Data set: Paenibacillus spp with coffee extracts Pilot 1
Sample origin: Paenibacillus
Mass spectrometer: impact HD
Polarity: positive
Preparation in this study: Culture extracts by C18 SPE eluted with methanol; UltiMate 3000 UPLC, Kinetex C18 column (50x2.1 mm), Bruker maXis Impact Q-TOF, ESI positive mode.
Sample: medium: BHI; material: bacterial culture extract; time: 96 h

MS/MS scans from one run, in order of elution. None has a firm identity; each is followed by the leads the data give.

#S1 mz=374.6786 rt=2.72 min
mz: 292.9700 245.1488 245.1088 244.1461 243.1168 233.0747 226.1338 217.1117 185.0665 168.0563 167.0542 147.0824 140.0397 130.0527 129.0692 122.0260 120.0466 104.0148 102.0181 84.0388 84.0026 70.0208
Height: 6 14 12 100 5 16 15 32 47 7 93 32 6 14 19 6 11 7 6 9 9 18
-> By mass alone: 129.0692 C10H9+, 102.0181 C3H4NO3+. No formula scored well. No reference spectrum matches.

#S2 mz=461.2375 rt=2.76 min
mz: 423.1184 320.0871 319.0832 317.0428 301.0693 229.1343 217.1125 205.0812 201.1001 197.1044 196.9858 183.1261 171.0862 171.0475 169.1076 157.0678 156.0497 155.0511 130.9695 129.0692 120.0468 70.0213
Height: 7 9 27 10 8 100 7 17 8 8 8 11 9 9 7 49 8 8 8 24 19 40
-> By mass alone: 169.1076 C7H13N4O+, 129.0692 C10H9+. No formula scored well. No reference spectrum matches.

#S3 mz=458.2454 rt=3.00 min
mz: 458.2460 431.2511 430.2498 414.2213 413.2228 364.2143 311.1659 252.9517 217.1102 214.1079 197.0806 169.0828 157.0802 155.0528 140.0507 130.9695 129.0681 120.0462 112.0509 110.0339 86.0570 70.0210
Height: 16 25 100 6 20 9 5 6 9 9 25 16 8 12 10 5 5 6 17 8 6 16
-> Losses from the precursor: CO to 430.2498, CH3NO to 413.2228. No formula scored well. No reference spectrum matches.

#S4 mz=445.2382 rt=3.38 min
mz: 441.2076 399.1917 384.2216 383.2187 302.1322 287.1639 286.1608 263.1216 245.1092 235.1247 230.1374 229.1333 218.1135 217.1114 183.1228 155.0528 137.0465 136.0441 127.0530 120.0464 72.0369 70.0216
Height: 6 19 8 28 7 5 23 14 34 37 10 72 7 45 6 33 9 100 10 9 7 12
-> Likely magnesium adduct ion: MgC17H38N2O8Na+.

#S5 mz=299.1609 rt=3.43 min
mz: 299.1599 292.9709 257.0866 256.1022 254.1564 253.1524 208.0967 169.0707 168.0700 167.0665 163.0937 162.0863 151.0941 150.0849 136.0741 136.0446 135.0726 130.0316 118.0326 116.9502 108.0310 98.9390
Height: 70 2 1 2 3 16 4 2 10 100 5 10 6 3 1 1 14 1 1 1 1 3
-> Tentative formulas, best first: C14H23N2O5+ 0.32. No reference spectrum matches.

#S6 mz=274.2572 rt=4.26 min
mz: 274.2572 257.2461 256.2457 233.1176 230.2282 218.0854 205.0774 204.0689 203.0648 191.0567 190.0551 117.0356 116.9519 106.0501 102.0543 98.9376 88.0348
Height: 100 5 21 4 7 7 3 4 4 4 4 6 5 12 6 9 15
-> Losses from the precursor: H2O to 256.2457. No formula scored well. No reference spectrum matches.

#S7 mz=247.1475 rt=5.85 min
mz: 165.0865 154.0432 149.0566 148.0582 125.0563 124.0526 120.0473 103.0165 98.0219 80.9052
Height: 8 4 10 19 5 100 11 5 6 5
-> Tentative formulas, best first: C11H23N2O2S+ 0.17. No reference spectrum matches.

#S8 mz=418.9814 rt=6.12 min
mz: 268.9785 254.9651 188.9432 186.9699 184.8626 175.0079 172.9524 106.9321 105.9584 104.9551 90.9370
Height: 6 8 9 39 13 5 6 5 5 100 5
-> Reads as inorganic or metal-containing ion.

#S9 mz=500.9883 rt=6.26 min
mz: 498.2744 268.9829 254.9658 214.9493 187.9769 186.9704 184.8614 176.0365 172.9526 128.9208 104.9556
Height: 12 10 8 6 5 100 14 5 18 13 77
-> Reads as inorganic or metal-containing ion.

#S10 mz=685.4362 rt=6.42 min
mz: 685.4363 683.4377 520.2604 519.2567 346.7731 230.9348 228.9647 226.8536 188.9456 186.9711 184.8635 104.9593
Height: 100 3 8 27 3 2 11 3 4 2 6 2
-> Best ion formula, uncertain: C42H63NaO4P+. This ion alone may not settle the call.

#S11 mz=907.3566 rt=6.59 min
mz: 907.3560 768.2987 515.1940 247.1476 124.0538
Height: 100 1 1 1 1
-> Best ion formula, uncertain: C42H60NaO20+. A better scan would help confirm this.
Peak formulas, by exact mass: 247.1476: C19H19+ | 515.1940: C18H36NaO15+ | 907.3560: precursor

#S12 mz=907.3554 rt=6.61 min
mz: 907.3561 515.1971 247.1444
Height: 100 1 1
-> Best ion formula, uncertain: C42H60NaO20+. A better scan would help confirm this.

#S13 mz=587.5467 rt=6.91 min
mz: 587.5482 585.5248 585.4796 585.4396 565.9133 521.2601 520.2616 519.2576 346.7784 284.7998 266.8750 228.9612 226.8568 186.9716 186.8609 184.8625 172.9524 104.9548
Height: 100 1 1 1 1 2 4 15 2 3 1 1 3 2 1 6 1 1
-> Reads as inorganic or metal-containing ion. A better scan would help confirm this.

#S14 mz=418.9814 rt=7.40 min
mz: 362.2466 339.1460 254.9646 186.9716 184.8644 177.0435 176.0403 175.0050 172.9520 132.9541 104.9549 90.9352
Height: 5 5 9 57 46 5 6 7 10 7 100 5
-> Reads as inorganic or metal-containing ion.

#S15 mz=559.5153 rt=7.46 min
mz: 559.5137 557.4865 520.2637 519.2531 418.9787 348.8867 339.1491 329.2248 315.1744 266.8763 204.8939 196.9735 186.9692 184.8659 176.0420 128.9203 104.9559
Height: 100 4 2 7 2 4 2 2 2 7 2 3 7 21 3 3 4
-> Reads as inorganic or metal-containing ion.

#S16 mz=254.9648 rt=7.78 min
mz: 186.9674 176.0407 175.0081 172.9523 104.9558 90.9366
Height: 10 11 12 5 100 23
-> Reads as inorganic or metal-containing ion.

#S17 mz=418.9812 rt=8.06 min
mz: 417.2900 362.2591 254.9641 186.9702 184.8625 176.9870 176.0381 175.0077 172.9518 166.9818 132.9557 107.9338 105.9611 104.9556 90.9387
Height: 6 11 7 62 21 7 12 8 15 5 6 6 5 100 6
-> Reads as inorganic or metal-containing ion.

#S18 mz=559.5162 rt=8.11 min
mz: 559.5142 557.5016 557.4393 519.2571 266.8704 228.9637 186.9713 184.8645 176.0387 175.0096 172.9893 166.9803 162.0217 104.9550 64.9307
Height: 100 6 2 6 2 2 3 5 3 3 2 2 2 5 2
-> Reads as inorganic or metal-containing ion.

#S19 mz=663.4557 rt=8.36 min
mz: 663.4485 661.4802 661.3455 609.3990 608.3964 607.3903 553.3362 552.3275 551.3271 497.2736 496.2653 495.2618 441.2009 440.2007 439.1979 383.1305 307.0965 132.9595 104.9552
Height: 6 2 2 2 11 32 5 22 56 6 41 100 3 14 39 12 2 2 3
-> Best ion formula, uncertain: C42H64O4P+. This spectrum alone may not be enough to confirm it.

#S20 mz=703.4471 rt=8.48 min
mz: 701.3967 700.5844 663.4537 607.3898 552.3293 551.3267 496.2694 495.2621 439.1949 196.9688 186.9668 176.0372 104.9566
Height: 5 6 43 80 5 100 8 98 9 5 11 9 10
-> Best ion formula, uncertain: C42H65NaO5P+.
Peak formulas, by exact mass: 495.2621: C28H41NaO4P+

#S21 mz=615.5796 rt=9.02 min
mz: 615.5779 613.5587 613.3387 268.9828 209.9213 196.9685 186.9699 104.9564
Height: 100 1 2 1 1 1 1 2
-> Reads as inorganic or metal-containing ion.

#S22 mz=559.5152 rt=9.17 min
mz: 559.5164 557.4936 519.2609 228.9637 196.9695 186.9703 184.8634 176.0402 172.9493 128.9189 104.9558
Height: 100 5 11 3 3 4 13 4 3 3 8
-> Reads as inorganic or metal-containing ion.
